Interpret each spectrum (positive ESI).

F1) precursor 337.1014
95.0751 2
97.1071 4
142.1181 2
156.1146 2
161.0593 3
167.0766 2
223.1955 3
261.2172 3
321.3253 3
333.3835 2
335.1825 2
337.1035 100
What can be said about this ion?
Ion formula probably C18H18NaO5+. This ion alone may not settle the call. RT 535 s.

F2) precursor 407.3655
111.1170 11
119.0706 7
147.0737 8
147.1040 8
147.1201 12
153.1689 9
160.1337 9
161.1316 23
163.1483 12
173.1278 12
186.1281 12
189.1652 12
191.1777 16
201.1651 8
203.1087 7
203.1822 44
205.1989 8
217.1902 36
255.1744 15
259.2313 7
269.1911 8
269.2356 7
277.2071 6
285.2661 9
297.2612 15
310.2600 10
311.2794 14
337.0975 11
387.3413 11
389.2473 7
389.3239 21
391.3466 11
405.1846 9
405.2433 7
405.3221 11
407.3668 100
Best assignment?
Ion formula probably C30H47+. A better scan would help confirm this. Some main peaks are unassigned, so the spectrum may be mixed. RT 538 s.

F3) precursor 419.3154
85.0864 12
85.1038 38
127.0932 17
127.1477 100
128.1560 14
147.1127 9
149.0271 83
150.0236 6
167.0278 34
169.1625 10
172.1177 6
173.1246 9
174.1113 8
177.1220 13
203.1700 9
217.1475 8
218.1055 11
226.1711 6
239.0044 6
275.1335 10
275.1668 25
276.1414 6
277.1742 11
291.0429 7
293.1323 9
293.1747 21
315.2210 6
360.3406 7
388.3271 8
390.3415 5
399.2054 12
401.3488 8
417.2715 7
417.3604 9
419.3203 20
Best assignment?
Composition C26H43O4+; not identified further. Some main peaks are unassigned, so the spectrum may be mixed. RT 526 s.

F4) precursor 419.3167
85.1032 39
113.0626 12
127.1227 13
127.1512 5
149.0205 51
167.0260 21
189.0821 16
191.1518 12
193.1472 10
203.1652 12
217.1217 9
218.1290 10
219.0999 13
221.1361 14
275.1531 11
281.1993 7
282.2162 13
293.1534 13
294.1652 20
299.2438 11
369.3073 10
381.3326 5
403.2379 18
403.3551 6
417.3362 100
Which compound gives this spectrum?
Composition C26H43O4+; not identified further. A better scan would help confirm this. Some main peaks are unassigned, so the spectrum may be mixed. RT 528 s.

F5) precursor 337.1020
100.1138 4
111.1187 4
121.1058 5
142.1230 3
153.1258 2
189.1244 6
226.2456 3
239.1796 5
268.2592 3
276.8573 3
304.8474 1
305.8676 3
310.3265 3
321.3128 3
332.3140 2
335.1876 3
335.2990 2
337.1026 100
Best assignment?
Ion formula probably C18H18NaO5+. This ion alone may not settle the call. RT 536 s.

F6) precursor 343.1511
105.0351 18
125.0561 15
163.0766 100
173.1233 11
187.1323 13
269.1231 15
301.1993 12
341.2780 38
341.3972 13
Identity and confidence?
Likely Di(propylene glycol) dibenzoate, CC(COCC(C)OC(=O)c1ccccc1)OC(=O)c1ccccc1 (C20H22O5, [M+H]+). (p = 0.77). RT 518 s.
Ranked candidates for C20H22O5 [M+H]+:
Di(propylene glycol) dibenzoate, CC(COCC(C)OC(=O)c1ccccc1)OC(=O)c1ccccc1: 0.77
not listed: 0.23
Peak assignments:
105.0351 = C7H5O+ benzoyl
163.0766 = C10H11O2+ (*CC(C)OC(=O)c1ccccc1)

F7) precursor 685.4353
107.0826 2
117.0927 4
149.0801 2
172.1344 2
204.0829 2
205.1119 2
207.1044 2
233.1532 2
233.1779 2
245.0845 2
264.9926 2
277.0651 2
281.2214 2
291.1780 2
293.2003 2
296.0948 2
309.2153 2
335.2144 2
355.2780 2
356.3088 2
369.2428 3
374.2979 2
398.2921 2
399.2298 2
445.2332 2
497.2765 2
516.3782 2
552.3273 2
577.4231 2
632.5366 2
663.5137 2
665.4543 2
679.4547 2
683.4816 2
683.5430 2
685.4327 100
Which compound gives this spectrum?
Composition C42H63NaO4P+; not identified further. This ion alone may not settle the call. RT 534 s.

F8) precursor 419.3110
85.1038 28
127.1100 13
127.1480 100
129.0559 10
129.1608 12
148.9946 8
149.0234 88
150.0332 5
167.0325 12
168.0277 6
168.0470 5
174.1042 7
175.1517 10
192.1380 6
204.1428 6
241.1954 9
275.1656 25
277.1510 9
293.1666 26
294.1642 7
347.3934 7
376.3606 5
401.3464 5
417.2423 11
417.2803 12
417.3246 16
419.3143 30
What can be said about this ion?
Ion formula probably C26H43O4+. (p = 0.69). RT 520 s.
Ranked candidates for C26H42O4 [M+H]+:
Diisononyl phthalate, CC(C)CCCCCCOC(=O)c1ccccc1C(=O)OCCCCCCC(C)C: 0.13
Bis(3,5,5-trimethylhexyl) phthalate, CC(CCOC(=O)c1ccccc1C(=O)OCCC(C)CC(C)(C)C)CC(C)(C)C: 0.07
not listed: 0.80
Peak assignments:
127.1100 = C8H15O+
127.1480 = C9H19+
129.0559 = C6H9O3+
149.0234 = C8H5O3+
167.0325 = C8H7O4+
241.1954 = C18H25+ loss of C8H18O4
275.1656 = C17H23O3+ loss of C9H20O
419.3143 = C26H43O4+ (precursor)

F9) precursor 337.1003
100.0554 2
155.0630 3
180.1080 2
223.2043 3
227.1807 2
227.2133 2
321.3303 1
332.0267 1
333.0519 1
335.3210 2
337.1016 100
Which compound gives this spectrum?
Ion formula probably C18H18NaO5+. This ion alone may not settle the call. RT 528 s.

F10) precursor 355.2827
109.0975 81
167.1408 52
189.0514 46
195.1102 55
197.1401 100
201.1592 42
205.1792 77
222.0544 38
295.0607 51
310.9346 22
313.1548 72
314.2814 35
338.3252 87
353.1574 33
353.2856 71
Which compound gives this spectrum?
Ion formula probably C21H39O4+. A better scan would help confirm this. RT 522 s.

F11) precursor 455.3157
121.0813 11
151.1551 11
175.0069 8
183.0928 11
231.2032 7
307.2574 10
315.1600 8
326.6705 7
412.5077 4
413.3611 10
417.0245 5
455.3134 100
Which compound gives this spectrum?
Composition C27H44NaO4+; not identified further. This ion alone may not settle the call. RT 533 s.

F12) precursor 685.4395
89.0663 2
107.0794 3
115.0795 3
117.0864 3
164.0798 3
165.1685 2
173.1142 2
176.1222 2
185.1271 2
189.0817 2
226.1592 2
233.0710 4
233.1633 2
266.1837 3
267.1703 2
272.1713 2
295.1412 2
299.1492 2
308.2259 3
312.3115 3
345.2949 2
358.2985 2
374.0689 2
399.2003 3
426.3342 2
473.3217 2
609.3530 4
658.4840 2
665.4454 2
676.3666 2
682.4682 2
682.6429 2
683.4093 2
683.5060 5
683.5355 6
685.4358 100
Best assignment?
Ion formula probably C42H63NaO4P+. This ion alone may not settle the call. RT 532 s.

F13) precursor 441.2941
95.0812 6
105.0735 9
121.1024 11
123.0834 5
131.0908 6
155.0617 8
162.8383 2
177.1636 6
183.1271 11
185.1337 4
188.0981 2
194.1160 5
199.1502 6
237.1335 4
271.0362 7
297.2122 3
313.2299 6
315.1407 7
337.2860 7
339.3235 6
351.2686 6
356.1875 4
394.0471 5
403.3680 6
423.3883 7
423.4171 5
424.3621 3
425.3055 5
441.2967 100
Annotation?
Composition C26H42NaO4+; not identified further. This ion alone may not settle the call. RT 526 s.

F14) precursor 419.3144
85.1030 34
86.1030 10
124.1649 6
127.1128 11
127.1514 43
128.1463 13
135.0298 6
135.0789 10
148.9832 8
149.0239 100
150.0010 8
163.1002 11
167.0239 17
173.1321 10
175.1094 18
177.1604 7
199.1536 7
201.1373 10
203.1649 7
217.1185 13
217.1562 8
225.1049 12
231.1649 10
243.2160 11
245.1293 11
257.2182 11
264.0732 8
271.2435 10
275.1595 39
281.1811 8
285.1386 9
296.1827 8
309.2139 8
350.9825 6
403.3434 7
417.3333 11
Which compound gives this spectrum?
Ion formula probably C26H43O4+. RT 527 s.

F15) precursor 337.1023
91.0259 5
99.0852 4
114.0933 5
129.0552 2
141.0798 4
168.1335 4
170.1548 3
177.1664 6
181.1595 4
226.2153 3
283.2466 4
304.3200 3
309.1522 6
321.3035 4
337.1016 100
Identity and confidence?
Ion formula probably C18H18NaO5+. This ion alone may not settle the call. RT 537 s.

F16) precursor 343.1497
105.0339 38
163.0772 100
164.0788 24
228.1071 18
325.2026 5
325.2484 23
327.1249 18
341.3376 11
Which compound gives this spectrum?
Tentatively Di(propylene glycol) dibenzoate, CC(COCC(C)OC(=O)c1ccccc1)OC(=O)c1ccccc1 (C20H22O5, [M+H]+). A better scan would help confirm this. (p = 0.67). RT 519 s.
Ranked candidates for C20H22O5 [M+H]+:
Di(propylene glycol) dibenzoate, CC(COCC(C)OC(=O)c1ccccc1)OC(=O)c1ccccc1: 0.67
2-(2-benzoyloxypropoxy)propyl benzoate, CC(COC(=O)c1ccccc1)OCC(C)OC(=O)c1ccccc1: 0.07
3-(3-benzoyloxypropoxy)propyl benzoate, O=C(OCCCOCCCOC(=O)c1ccccc1)c1ccccc1: 0.06
not listed: 0.20
Peak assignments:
105.0339 = C7H5O+
163.0772 = C10H11O2+ loss of C10H12O3
327.1249 = C19H19O5+ loss of CH4

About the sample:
Sample origin: Homo sapiens
Acquired on: maXis
Run details: material: skin swab; extract: 80% methanol; method: reverse phase C18, positive ESI, maXis II; treatment: decomposition of donor body outdoors; clinical group: deceased
Title: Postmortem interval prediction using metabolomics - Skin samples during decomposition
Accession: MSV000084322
